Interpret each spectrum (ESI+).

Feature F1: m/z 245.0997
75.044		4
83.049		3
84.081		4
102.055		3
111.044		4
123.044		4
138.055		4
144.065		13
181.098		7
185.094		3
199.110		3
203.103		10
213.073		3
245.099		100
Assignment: Neutral losses: CH4O to 213.073. By mass alone: 138.055 C7H8NO2+, 102.055 C4H8NO2+, 84.081 C5H10N+, 83.049 C5H7O+, 75.044 C3H7O2+. Commonly read as 84.081 (lysine or pipecolate immonium), though other structures fit. No formula scored well. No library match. RT 88 s.

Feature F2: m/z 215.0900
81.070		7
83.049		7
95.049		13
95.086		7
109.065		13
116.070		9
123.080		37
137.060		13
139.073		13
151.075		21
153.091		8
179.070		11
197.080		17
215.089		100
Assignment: Neutral losses: H2O to 197.080, CH2O2 + H2O to 151.075. By mass alone: 123.080 C8H11O+, 109.065 C7H9O+, 95.086 C7H11+, 95.049 C6H7O+, 83.049 C5H7O+, 81.070 C6H9+. No formula scored well. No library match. RT 88 s.

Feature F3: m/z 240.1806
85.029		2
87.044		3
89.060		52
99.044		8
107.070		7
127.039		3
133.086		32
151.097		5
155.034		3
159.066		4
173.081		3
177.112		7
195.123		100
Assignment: Likely 3,6,9,12-Tetraoxatetradecan-1-ol, CCOCCOCCOCCOCCO (C10H22O5, [M+NH4]+). Likely class: Organooxygen compounds. RT 89 s.
Annotated peaks: 89.060: C4H9O2+; 99.044: C5H7O2+; 107.070: C4H11O3+ (piece *OCCOCCO); 151.097: C6H15O4+ (piece *OCCOCCOCCO); 177.112: C8H17O4+ loss of C2H9NO; 195.123: C8H19O5+ loss of C2H7N
Structure candidates for C10H22O5 [M+NH4]+, most likely first: 3,6,9,12-Tetraoxatetradecan-1-ol, CCOCCOCCOCCOCCO, p=0.72; other, p=0.28

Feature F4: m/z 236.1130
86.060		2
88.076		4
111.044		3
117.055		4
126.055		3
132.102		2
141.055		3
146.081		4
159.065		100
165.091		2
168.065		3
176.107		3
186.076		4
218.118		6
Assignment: Likely triacetin, CC(=O)OCC(COC(C)=O)OC(C)=O (C9H14O6, [M+NH4]+). RT 89 s.
Annotated peaks: 159.065: C7H11O4+ loss of C2H7NO2
Structure candidates for C9H14O6 [M+NH4]+, most likely first: triacetin, CC(=O)OCC(COC(C)=O)OC(C)=O, p=0.79; 1,1-diacetyloxypropan-2-yl acetate, CC(=O)OC(C)C(OC(C)=O)OC(C)=O, p=0.04; other, p=0.17

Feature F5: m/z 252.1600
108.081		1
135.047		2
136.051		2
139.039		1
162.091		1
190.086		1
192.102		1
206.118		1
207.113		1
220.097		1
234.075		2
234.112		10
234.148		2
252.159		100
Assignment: By mass alone: 108.081 C7H10N+. No formula scored well. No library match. RT 89 s.

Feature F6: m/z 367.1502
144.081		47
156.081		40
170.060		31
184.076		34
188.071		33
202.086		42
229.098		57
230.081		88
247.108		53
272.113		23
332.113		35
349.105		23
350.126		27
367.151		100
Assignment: Neutral losses: H2O + NH3 to 332.113. Tentative formulas, best first: C17H23N2O7+ (91% of fragment height). The first would be C17H22N2O7 as [M+H]+. Assuming C17H23N2O7+: fragment formulas: 332.113 C17H18NO6+, 272.113 C12H18NO6+, 247.108 C13H15N2O3+, 230.081 C13H12NO3+, 229.098 C13H13N2O2+, 202.086 C12H12NO2+, 188.071 C11H10NO2+, 184.076 C12H10NO+, 170.060 C11H8NO+, 156.081 C11H10N+, 144.081 C10H10N+. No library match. RT 90 s.

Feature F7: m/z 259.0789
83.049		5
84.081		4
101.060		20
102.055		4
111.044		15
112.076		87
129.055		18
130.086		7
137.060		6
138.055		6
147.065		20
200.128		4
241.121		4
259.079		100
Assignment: Ion formula probably C9H16NaO7+. Another ion of the same compound would help confirm this. RT 92 s.

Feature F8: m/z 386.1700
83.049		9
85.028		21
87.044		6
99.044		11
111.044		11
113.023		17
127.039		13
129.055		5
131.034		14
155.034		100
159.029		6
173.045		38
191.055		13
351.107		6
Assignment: By mass alone: 159.029 C6H7O5+, 155.034 C7H7O4+, 129.055 C6H9O3+, 127.039 C6H7O3+, 113.023 C5H5O3+, 111.044 C6H7O2+, 99.044 C5H7O2+, 87.044 C4H7O2+, 85.028 C4H5O2+, 83.049 C5H7O+. No formula scored well. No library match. RT 93 s.

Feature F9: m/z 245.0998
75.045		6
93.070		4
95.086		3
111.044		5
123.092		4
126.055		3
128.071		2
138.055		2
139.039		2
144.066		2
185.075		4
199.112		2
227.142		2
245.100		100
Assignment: By mass alone: 138.055 C7H8NO2+, 128.071 C6H10NO2+, 126.055 C6H8NO2+, 123.092 C7H11N2+, 95.086 C7H11+, 93.070 C7H9+, 75.045 C3H7O2+. No formula scored well. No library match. RT 95 s.

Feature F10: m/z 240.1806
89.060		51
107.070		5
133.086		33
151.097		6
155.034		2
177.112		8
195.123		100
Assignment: Likely 3,6,9,12-Tetraoxatetradecan-1-ol, CCOCCOCCOCCOCCO (C10H22O5, [M+NH4]+). RT 95 s.
Annotated peaks: 89.060: C4H9O2+; 107.070: C4H11O3+ (piece *OCCOCCO); 151.097: C6H15O4+ (piece *OCCOCCOCCO); 177.112: C8H17O4+ loss of C2H9NO; 195.123: C8H19O5+ loss of C2H7N
Structure candidates for C10H22O5 [M+NH4]+, most likely first: 3,6,9,12-Tetraoxatetradecan-1-ol, CCOCCOCCOCCOCCO, p=0.73; other, p=0.27

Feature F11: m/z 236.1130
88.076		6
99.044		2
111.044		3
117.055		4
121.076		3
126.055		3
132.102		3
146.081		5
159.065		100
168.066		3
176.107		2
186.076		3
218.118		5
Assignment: Likely triacetin, CC(=O)OCC(COC(C)=O)OC(C)=O (C9H14O6, [M+NH4]+). RT 95 s.
Annotated peaks: 159.065: C7H11O4+ loss of C2H7NO2
Structure candidates for C9H14O6 [M+NH4]+, most likely first: triacetin, CC(=O)OCC(COC(C)=O)OC(C)=O, p=0.79; 1,1-diacetyloxypropan-2-yl acetate, CC(=O)OC(C)C(OC(C)=O)OC(C)=O, p=0.04; other, p=0.17

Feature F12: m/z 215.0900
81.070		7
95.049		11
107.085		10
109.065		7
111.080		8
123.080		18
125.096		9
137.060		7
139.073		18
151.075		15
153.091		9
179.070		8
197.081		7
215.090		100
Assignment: Neutral losses: 2 H2O to 179.070, CH2O2 + H2O to 151.075. By mass alone: 125.096 C8H13O+, 123.080 C8H11O+, 111.080 C7H11O+, 109.065 C7H9O+, 107.085 C8H11+, 95.049 C6H7O+, 81.070 C6H9+. No formula scored well. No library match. RT 96 s.

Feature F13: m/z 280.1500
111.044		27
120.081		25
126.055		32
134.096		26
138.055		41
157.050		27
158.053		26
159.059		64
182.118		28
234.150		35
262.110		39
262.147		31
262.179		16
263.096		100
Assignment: By mass alone: 111.044 C6H7O2+. No formula scored well. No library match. RT 97 s.

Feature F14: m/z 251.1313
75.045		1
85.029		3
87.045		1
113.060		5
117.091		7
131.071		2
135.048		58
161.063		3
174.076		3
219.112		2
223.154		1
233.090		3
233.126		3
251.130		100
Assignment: Tentative formulas, best first: C11H23O4S+ (55% of fragment height). The first would be C11H22O4S as [M+H]+. Assuming C11H23O4S+: peaks explained: 161.063 C7H13O2S+, 135.048 C5H11O2S+, 117.091 C6H13O2+, 113.060 C6H9O2+, 85.029 C4H5O2+. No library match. RT 97 s.

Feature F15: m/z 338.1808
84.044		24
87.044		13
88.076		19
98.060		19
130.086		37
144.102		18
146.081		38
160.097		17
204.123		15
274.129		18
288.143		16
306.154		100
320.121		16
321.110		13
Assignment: Ion C14H28NO8+, likely [M+H]+ of C14H27NO8; structure open. RT 100 s.
Annotated peaks: 84.044: C4H6NO+; 87.044: C4H7O2+; 88.076: C4H10NO+; 98.060: C5H8NO+; 130.086: C6H12NO2+; 144.102: C7H14NO2+; 146.081: C6H12NO3+; 160.097: C7H14NO3+; 204.123: C9H18NO4+; 274.129: C12H20NO6+ loss of C2H8O2; 288.143: C13H22NO6+ loss of CH6O2; 306.154: C13H24NO7+ loss of CH4O

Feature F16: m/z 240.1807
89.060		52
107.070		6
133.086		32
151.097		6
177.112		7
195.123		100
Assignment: Likely 3,6,9,12-Tetraoxatetradecan-1-ol, CCOCCOCCOCCOCCO (C10H22O5, [M+NH4]+). Likely class: Organooxygen compounds. RT 101 s.
Annotated peaks: 89.060: C4H9O2+; 107.070: C4H11O3+ (piece *OCCOCCO); 151.097: C6H15O4+ (piece *OCCOCCOCCO); 177.112: C8H17O4+ loss of C2H9NO; 195.123: C8H19O5+ loss of C2H7N
Structure candidates for C10H22O5 [M+NH4]+, most likely first: 3,6,9,12-Tetraoxatetradecan-1-ol, CCOCCOCCOCCOCCO, p=0.73; other, p=0.27

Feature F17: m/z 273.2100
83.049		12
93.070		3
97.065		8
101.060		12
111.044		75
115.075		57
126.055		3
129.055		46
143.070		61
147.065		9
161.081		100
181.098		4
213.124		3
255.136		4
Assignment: No formula scored well. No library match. RT 103 s.

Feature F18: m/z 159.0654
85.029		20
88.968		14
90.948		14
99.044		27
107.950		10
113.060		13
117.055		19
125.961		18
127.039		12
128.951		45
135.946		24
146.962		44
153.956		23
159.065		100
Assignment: The ion is C7H11O4+. Possibly formed in the source. RT 104 s.

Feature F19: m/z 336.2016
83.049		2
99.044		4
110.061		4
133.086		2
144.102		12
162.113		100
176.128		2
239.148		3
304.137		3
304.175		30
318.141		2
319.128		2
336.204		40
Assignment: Ion C15H30NO7+, likely [M+H]+ of C15H29NO7; structure open. RT 104 s.
Annotated peaks: 144.102: C7H14NO2+; 162.113: C7H16NO3+; 304.175: C14H26NO6+ loss of CH4O; 336.204: C15H30NO7+ (precursor)

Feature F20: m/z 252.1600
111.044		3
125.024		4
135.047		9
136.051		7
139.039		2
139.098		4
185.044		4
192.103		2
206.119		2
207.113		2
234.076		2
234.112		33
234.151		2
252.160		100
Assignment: Ion formula probably C14H22NO3+. Another ion of the same compound would help confirm this. RT 104 s.

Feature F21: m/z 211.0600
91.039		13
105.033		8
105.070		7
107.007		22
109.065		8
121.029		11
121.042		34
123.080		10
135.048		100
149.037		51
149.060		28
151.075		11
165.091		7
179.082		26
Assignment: By mass alone: 109.065 C7H9O+, 105.070 C8H9+, 91.039 C3H7O3+. No formula scored well. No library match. RT 106 s.

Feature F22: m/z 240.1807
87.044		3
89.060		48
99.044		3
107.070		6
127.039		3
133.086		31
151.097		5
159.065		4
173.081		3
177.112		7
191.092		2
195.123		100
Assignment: Likely 3,6,9,12-Tetraoxatetradecan-1-ol, CCOCCOCCOCCOCCO (C10H22O5, [M+NH4]+). Likely class: Organooxygen compounds. RT 107 s.
Annotated peaks: 89.060: C4H9O2+; 107.070: C4H11O3+ (piece *OCCOCCO); 151.097: C6H15O4+ (piece *OCCOCCOCCO); 177.112: C8H17O4+ loss of C2H9NO; 195.123: C8H19O5+ loss of C2H7N
Structure candidates for C10H22O5 [M+NH4]+, most likely first: 3,6,9,12-Tetraoxatetradecan-1-ol, CCOCCOCCOCCOCCO, p=0.72; other, p=0.28

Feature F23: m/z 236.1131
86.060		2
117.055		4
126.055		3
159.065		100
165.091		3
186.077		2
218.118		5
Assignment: Likely triacetin, CC(=O)OCC(COC(C)=O)OC(C)=O (C9H14O6, [M+NH4]+). RT 108 s.
Annotated peaks: 117.055: C5H9O3+; 159.065: C7H11O4+ loss of C2H7NO2
Structure candidates for C9H14O6 [M+NH4]+, most likely first: triacetin, CC(=O)OCC(COC(C)=O)OC(C)=O, p=0.81; 1,1-diacetyloxypropan-2-yl acetate, CC(=O)OC(C)C(OC(C)=O)OC(C)=O, p=0.04; other, p=0.15

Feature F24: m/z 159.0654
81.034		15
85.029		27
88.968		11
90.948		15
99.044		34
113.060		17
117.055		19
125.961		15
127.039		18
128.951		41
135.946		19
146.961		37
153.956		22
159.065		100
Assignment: The ion is C7H11O4+. Possibly formed in the source. RT 110 s.

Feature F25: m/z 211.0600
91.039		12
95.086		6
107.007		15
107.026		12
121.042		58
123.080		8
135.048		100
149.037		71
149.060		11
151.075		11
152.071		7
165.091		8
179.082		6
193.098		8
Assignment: By mass alone: 123.080 C8H11O+, 91.039 C3H7O3+. No formula scored well. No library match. RT 112 s.

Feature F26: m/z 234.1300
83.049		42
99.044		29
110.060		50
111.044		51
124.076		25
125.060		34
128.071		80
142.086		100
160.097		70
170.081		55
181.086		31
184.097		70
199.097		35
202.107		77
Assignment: No formula scored well. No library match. RT 113 s.

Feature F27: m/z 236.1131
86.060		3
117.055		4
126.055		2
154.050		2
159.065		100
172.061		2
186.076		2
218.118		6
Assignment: Likely triacetin, CC(=O)OCC(COC(C)=O)OC(C)=O (C9H14O6, [M+NH4]+). RT 113 s.
Annotated peaks: 117.055: C5H9O3+; 159.065: C7H11O4+ loss of C2H7NO2
Structure candidates for C9H14O6 [M+NH4]+, most likely first: triacetin, CC(=O)OCC(COC(C)=O)OC(C)=O, p=0.81; 1,1-diacetyloxypropan-2-yl acetate, CC(=O)OC(C)C(OC(C)=O)OC(C)=O, p=0.04; other, p=0.15

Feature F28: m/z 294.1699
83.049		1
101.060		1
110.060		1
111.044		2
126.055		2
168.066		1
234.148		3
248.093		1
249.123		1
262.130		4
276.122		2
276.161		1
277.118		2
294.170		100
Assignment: Ion formula probably C16H24NO4+. RT 115 s.
Annotated peaks: 83.049: C5H7O+; 101.060: C5H9O2+; 110.060: C6H8NO+; 111.044: C6H7O2+; 126.055: C6H8NO2+; 168.066: C8H10NO3+; 234.148: C14H20NO2+ loss of C2H4O2; 276.161: C16H22NO3+ loss of H2O; 294.170: C16H24NO4+ (precursor)

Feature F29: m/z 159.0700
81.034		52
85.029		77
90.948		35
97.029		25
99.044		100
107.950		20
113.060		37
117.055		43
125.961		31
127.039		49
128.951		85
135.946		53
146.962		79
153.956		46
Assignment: Likely inorganic or metal-containing ion. A better scan would help confirm this. RT 116 s.

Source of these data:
Source given for the study: environmental samples
Mass spectrometer: Q Exactive
Extract: solid-phase extraction (PPL)
Material: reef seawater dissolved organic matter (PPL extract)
Setting: coral reef, Moorea
Dataset: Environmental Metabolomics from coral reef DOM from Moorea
